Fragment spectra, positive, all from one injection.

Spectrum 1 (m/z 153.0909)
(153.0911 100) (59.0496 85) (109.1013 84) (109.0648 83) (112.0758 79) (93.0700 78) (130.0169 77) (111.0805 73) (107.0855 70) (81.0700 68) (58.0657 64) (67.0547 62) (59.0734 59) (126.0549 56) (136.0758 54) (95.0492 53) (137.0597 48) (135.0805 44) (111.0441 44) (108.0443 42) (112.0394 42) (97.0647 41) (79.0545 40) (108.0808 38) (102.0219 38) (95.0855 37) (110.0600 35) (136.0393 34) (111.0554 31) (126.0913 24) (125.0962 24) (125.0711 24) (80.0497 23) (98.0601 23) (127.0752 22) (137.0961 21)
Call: Ion C9H13O2+, likely [M+H]+ of C9H12O2; structure open. (p = 0.78). RT = 31 s.
Peaks: 153.0911: C9H13O2+ precursor | 137.0597: C8H9O2+ (CH4 lost) | 135.0805: C9H11O+ (H2O lost) | 127.0752: C7H11O2+ (C2H2 lost) | 125.0962: C8H13O+ (CO lost) | 111.0805: C7H11O+ (C2H2O lost) | 111.0441: C6H7O2+ (C3H6 lost) | 109.1013: C8H13+ (CO2 lost) | 109.0648: C7H9O+ (C2H4O lost) | 107.0855: C8H11+ (CH2O2 lost) | 97.0647: C6H9O+ (C3H4O lost) | 95.0855: C7H11+ (C2H2O2 lost) | 95.0492: C6H7O+ (C3H6O lost) | 93.0700: C7H9+ (C2H4O2 lost) | 81.0700: C6H9+ (C3H4O2 lost) | 79.0545: C6H7+ (C3H6O2 lost) | 67.0547: C5H7+ (C4H6O2 lost) | 59.0496: C3H7O+ (C6H6O lost)

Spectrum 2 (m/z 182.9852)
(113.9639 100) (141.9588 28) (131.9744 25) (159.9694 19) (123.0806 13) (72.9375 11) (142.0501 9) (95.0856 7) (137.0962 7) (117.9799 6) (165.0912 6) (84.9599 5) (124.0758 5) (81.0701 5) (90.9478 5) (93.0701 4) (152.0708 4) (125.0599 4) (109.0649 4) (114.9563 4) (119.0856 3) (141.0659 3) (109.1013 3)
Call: Reads as inorganic or metal-containing ion. (p = 0.80). RT = 19 s

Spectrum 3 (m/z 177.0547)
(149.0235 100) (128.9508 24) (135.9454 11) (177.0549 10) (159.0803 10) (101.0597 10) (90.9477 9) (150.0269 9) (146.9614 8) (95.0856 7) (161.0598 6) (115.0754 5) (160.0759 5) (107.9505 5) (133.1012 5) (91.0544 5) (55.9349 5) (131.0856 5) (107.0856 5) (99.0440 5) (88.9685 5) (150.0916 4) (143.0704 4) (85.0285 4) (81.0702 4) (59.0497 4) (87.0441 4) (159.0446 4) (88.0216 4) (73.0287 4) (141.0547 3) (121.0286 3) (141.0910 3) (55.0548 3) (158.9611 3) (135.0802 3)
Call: Ion formula probably C10H9O3+. Possibly formed in the source. (p = 0.80). RT = 32 s.
Peaks: 177.0549: C10H9O3+ precursor | 149.0235: C8H5O3+ (C2H4 lost) | 91.0544: C7H7+ (C3H2O3 lost) | 85.0285: C4H5O2+ (C6H4O lost)

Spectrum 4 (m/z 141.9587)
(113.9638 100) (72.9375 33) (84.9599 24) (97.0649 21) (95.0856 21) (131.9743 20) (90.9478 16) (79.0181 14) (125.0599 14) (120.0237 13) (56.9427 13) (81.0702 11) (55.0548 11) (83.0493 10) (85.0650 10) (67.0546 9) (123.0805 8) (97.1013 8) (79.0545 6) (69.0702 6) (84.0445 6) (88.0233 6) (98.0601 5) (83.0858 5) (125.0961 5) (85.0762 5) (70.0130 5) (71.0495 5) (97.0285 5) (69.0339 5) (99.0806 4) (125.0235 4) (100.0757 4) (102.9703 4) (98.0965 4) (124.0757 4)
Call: Likely iron adduct ion: FeC3H4NO2+. (p = 0.97). RT = 21 s

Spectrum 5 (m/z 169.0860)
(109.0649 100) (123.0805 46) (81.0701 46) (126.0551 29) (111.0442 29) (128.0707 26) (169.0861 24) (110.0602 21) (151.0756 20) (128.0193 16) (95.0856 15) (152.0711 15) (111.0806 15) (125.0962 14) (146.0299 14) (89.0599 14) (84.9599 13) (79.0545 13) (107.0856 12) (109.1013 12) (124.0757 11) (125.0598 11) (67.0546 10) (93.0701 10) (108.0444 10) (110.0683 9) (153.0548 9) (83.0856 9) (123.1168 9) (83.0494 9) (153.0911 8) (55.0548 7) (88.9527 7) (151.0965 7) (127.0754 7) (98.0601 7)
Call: Ion C9H13O3+, likely [M+H]+ of C9H12O3; structure open. (p = 0.86). RT = 19 s.
Peaks: 169.0861: C9H13O3+ precursor | 153.0548: C8H9O3+ (CH4 lost) | 151.0756: C9H11O2+ (H2O lost) | 127.0754: C7H11O2+ (C2H2O lost) | 125.0962: C8H13O+ (CO2 lost) | 125.0598: C7H9O2+ (C2H4O lost) | 123.0805: C8H11O+ (CH2O2 lost) | 111.0806: C7H11O+ (C2H2O2 lost) | 111.0442: C6H7O2+ (C3H6O lost) | 109.0649: C7H9O+ (C2H4O2 lost) | 107.0856: C8H11+ (CH2O3 lost) | 95.0856: C7H11+ (C2H2O3 lost) | 93.0701: C7H9+ (C2H4O3 lost) | 89.0599: C4H9O2+ (C5H4O lost) | 83.0856: C6H11+ (C3H2O3 lost) | 83.0494: C5H7O+ (C4H6O2 lost) | 81.0701: C6H9+ (C3H4O3 lost) | 79.0545: C6H7+ (C3H6O3 lost) | 67.0546: C5H7+ (C4H6O3 lost) | 55.0548: C4H7+ (C5H6O3 lost)
Structure candidates for C9H12O3 [M+H]+, most likely first: 3-methyl-2-(3-oxobutyl)-2H-furan-5-one, CC(=O)CCC1OC(=O)C=C1C 8% | CC(=O)CCC1=C(C)COC1=O (in silico) 4% | something else 88%

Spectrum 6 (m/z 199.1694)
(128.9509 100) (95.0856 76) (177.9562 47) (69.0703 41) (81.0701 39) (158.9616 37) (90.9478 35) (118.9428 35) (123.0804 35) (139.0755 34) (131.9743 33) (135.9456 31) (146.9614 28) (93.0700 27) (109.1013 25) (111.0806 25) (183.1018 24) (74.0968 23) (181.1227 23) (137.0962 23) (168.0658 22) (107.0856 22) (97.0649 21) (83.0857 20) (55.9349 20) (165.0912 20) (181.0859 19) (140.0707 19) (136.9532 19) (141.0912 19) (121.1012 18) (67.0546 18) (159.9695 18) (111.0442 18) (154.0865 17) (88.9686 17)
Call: Ion formula probably C12H23O2+. Some main peaks are unassigned, so the spectrum may be mixed. RT = 22 s

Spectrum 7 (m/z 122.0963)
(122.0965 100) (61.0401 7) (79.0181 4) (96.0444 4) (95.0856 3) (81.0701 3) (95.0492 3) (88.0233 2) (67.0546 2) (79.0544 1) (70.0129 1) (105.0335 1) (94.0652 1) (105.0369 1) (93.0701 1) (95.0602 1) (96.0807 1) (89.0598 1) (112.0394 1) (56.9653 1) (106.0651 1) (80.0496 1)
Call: Ion formula probably C8H12N+. The call may need more than this one scan. RT = 29 s

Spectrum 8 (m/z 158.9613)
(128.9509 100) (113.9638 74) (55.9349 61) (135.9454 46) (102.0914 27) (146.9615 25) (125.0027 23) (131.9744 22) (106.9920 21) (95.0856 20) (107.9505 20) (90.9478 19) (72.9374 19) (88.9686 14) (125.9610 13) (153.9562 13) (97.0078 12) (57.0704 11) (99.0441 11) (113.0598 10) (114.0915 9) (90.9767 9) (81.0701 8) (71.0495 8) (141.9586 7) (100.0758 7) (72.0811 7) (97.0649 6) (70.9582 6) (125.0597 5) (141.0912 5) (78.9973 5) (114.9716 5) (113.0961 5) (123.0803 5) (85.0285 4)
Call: Reads as inorganic or metal-containing ion. (p = 0.80). RT = 24 s

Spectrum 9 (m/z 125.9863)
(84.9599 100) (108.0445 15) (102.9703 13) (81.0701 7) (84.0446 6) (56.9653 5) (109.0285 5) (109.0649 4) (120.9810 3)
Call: Likely calcium adduct ion: CaC3H4NO2+. (p = 0.65). RT = 34 s

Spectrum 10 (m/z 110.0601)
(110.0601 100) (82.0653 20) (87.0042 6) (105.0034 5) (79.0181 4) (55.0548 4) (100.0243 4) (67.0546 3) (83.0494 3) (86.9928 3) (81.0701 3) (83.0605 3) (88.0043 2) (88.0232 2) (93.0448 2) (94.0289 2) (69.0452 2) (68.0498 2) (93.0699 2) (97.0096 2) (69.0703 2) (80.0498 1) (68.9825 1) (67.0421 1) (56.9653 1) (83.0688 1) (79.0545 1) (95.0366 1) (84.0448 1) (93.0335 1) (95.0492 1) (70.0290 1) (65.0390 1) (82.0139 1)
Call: Ion formula probably C6H8NO+. A better scan would help confirm this. (p = 0.76). RT = 25 s.
Peaks: 110.0601: C6H8NO+ precursor | 94.0289: C5H4NO+ (CH4 lost) | 93.0335: C6H5O+ (NH3 lost) | 84.0448: C4H6NO+ (C2H2 lost) | 83.0494: C5H7O+ (HCN lost) | 82.0653: C5H8N+ (CO lost) | 80.0498: C5H6N+ (CH2O lost) | 79.0181: C5H3O+ (CH5N lost) | 70.0290: C3H4NO+ (C3H4 lost) | 68.0498: C4H6N+ (C2H2O lost) | 67.0546: C5H7+ (HNCO lost) | 65.0390: C5H5+ (CH3NO lost) | 55.0548: C4H7+ (C2HNO lost)

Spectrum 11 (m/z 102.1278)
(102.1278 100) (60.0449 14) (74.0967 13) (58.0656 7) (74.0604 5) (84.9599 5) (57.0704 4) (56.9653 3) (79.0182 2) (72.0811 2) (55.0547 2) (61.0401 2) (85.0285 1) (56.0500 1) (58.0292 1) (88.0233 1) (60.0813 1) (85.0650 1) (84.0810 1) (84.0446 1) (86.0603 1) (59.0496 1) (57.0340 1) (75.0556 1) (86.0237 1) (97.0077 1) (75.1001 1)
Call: The ion is C6H16N+. RT = 24 s

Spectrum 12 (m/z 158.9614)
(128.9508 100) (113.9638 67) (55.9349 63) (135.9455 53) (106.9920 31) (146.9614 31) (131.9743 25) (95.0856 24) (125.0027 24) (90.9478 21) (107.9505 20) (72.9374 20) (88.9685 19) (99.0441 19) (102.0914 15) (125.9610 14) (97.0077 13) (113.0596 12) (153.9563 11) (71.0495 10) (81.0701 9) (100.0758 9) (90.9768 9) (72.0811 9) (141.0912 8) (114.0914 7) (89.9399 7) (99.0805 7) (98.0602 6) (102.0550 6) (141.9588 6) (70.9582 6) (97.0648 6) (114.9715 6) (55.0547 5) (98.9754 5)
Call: Reads as inorganic or metal-containing ion. (p = 0.80). RT = 35 s

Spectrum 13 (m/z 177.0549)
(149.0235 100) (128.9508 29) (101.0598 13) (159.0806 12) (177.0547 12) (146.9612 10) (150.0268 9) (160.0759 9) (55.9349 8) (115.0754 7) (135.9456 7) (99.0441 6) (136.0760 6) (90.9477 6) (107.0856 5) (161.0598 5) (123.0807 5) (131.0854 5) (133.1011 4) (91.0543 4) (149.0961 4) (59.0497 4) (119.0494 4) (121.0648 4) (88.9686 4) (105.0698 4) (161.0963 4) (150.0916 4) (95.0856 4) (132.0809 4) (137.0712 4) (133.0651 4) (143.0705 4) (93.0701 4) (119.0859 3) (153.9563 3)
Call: Ion formula probably C10H9O3+. Possibly formed in the source. (p = 0.88). RT = 20 s.
Peaks: 177.0547: C10H9O3+ precursor | 149.0235: C8H5O3+ (C2H4 lost) | 121.0648: C8H9O+ (C2O2 lost) | 119.0494: C8H7O+ (C2H2O2 lost) | 105.0698: C8H9+ (C2O3 lost) | 91.0543: C7H7+ (C3H2O3 lost)

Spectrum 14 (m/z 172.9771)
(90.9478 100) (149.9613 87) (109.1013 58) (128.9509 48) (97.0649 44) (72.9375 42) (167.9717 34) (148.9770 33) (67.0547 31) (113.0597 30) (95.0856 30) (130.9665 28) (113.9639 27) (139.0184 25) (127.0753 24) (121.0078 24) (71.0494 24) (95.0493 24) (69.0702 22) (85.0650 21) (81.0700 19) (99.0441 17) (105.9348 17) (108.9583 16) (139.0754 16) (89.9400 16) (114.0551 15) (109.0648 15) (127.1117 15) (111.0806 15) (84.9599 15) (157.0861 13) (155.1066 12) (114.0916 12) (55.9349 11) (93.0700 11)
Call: Likely iron adduct ion: FeC4H7NO3+. (p = 0.94). RT = 21 s

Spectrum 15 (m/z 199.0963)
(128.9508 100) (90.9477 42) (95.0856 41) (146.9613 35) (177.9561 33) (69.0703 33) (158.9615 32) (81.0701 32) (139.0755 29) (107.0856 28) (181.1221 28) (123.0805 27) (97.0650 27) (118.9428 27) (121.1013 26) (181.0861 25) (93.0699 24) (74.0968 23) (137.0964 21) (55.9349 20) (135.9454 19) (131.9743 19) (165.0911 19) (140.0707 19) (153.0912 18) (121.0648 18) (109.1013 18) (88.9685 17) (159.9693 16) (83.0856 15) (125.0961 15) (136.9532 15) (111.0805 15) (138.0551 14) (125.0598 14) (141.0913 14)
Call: Ion formula probably C10H15O4+. The call may need more than this one scan. RT = 25 s

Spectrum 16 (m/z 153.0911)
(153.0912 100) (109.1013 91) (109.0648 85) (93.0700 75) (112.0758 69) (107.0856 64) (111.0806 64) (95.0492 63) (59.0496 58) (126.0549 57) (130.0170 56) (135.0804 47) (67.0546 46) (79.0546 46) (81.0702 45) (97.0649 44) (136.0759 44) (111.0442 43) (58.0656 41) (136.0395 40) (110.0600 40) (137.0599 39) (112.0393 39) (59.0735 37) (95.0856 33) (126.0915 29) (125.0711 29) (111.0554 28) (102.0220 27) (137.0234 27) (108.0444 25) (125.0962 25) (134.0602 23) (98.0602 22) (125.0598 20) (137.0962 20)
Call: Ion C9H13O2+, likely [M+H]+ of C9H12O2; structure open. (p = 0.78). RT = 20 s.
Peaks: 153.0912: C9H13O2+ precursor | 137.0599: C8H9O2+ (CH4 lost) | 135.0804: C9H11O+ (H2O lost) | 125.0962: C8H13O+ (CO lost) | 125.0598: C7H9O2+ (C2H4 lost) | 111.0806: C7H11O+ (C2H2O lost) | 111.0442: C6H7O2+ (C3H6 lost) | 109.1013: C8H13+ (CO2 lost) | 109.0648: C7H9O+ (C2H4O lost) | 107.0856: C8H11+ (CH2O2 lost) | 97.0649: C6H9O+ (C3H4O lost) | 95.0856: C7H11+ (C2H2O2 lost) | 95.0492: C6H7O+ (C3H6O lost) | 93.0700: C7H9+ (C2H4O2 lost) | 81.0702: C6H9+ (C3H4O2 lost) | 79.0546: C6H7+ (C3H6O2 lost) | 67.0546: C5H7+ (C4H6O2 lost) | 59.0496: C3H7O+ (C6H6O lost)

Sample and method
MS platform: Q Exactive
Run details: run type: blank; method: no injection blank
MassIVE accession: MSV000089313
